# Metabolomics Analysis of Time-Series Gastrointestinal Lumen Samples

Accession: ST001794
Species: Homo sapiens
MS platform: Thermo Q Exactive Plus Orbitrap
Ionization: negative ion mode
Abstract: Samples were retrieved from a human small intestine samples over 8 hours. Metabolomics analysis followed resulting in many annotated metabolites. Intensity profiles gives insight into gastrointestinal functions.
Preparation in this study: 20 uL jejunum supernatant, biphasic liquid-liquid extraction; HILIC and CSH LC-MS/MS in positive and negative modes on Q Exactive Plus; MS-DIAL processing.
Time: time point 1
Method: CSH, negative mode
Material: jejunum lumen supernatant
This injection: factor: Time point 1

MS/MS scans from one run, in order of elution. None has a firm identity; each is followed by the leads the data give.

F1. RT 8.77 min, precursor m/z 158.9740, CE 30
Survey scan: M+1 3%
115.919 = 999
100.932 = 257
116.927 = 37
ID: Reads as inorganic or metal-containing ion. (p = 0.80)

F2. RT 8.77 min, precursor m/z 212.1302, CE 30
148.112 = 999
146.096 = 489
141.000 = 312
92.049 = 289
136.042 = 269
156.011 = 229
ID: Mass differences fit CH2O2 + H2O to 148.112. The spectrum may be mixed.

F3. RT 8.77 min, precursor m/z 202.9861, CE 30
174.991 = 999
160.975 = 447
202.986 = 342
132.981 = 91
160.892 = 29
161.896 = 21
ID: Formula candidates: C6H4ClN2O4- (score 0.13, explains 77%).

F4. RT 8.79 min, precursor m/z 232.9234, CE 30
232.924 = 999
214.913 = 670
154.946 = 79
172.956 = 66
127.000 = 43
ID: Reads as inorganic or metal-containing ion. (p = 0.80)

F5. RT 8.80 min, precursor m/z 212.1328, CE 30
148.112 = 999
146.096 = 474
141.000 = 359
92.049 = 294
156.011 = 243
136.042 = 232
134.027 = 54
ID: No annotation. The spectrum may be mixed.

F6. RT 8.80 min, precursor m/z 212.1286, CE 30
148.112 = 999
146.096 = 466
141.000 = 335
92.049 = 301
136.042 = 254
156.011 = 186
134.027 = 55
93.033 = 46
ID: Mass differences fit CH2O2 + H2O to 148.112. The spectrum may be mixed.

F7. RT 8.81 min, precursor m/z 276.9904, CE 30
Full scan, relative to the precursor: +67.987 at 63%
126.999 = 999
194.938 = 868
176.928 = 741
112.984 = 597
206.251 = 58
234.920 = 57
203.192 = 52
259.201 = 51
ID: Reads as inorganic or metal-containing ion. (p = 0.80)

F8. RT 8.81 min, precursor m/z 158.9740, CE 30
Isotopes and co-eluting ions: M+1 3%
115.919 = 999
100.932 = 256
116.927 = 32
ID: Reads as inorganic or metal-containing ion. (p = 0.80)

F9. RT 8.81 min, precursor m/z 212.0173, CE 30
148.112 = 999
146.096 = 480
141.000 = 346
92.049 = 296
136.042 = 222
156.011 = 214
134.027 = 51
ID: Unassigned. The spectrum may be mixed.

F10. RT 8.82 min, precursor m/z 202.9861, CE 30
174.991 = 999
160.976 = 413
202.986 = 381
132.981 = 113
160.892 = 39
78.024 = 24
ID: Formula candidates: C6H4ClN2O4- (score 0.10, explains 85%).

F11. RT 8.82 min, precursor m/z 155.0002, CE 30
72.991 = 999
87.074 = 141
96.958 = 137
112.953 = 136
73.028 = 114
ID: Unassigned. The spectrum may be mixed.

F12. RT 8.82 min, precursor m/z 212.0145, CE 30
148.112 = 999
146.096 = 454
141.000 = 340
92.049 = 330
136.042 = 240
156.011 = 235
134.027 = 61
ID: Unknown. The spectrum may be mixed.

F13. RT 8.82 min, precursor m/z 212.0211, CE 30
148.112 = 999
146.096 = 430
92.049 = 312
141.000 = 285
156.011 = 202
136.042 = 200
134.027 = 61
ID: Unassigned. The spectrum may be mixed.

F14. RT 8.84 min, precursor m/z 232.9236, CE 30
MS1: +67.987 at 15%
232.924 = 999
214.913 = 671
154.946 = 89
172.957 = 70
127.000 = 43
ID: Reads as inorganic or metal-containing ion. (p = 0.80)

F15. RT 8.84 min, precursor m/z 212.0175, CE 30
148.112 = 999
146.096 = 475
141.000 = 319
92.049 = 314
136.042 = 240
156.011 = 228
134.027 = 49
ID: Not annotated. The spectrum may be mixed.

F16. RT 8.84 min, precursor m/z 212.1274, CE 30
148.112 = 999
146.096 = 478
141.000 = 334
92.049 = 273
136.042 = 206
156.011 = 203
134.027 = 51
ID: No annotation. The spectrum may be mixed.

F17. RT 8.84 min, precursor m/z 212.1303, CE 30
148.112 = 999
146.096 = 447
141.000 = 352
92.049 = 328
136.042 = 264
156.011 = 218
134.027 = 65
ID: Mass differences fit CH2O2 + H2O to 148.112. The spectrum may be mixed.

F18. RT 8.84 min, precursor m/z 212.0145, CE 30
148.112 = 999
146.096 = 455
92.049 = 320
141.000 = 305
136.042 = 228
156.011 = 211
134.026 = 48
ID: Unassigned. The spectrum may be mixed.

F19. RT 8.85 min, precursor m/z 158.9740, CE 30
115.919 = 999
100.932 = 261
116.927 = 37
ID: Reads as inorganic or metal-containing ion. (p = 0.80)

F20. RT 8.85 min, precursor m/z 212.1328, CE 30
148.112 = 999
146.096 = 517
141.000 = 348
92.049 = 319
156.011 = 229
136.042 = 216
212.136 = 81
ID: No confident match or formula. The spectrum may be mixed.

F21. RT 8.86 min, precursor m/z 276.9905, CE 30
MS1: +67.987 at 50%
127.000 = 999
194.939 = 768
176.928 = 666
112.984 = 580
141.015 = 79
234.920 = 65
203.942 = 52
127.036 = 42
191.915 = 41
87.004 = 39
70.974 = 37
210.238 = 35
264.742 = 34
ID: Reads as inorganic or metal-containing ion. (p = 0.80)

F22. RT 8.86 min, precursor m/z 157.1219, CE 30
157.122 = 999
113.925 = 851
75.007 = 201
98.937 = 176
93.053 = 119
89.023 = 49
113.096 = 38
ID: No annotation.
